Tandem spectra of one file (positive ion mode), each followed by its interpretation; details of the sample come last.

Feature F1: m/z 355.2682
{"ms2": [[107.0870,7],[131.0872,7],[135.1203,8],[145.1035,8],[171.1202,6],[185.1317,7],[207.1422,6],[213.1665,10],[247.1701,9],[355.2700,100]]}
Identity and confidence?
No formula scored well. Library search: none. tR 3.9 min.

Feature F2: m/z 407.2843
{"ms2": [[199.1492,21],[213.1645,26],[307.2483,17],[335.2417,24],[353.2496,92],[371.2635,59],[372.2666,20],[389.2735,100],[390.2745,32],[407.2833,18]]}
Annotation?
Precursor loses H2O to 389.2735, 2 H2O to 371.2635. Tentative formulas, best first: C21H43O5S+ (score 0.14, explains 76%). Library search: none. tR 3.8 min.

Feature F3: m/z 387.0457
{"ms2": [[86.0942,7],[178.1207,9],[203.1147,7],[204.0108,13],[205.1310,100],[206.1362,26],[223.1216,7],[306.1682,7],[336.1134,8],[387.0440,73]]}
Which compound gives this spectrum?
The ion is C16H16N2NaO4S2+. This ion alone may not settle the call. Some main peaks are unassigned, so the spectrum may be mixed. tR 3.0 min.

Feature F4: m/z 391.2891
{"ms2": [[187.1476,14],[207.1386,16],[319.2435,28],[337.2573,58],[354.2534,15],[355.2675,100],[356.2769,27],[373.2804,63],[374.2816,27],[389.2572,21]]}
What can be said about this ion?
Precursor loses H2O to 373.2804, 2 H2O to 355.2675, 3 H2O to 337.2573. No formula scored well. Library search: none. tR 3.7 min.

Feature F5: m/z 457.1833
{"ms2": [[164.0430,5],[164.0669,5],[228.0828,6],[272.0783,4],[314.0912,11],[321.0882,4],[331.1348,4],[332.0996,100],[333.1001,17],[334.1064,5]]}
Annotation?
No formula scored well. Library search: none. tR 2.9 min.

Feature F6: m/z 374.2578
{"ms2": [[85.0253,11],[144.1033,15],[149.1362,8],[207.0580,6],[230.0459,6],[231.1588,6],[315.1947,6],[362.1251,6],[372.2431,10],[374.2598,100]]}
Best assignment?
By mass alone: 144.1033 C7H14NO2+. No formula scored well. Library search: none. tR 3.5 min.

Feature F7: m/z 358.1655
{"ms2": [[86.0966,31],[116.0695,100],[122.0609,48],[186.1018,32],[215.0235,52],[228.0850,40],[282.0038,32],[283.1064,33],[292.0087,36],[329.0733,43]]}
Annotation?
Tentative composition C20H24NO5+. tR 2.7 min.

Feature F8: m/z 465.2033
{"ms2": [[211.1232,10,"C14H15N2+"],[212.1278,12,"C11H18NO3+"],[226.1446,12,"C12H20NO3+"],[271.1433,16],[285.1626,28],[343.1693,24,"C22H24NaO2+"],[344.0320,11],[344.1758,100],[365.0463,10],[465.2014,27,"C24H30N2NaO6+ precursor"]]}
Which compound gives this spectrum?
Tentative composition C24H30N2NaO6+. This ion alone may not settle the call. tR 3.3 min.

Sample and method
Organism or sample type: Homo sapiens
Instrument: impact
Sample: extract: ethanol-water (9:1); time: day 18; method: C18 reverse phase, ESI positive, Maxis Impact HD; clinical group: healthy; material: feces
Study: Malawi Legume Study
Accession: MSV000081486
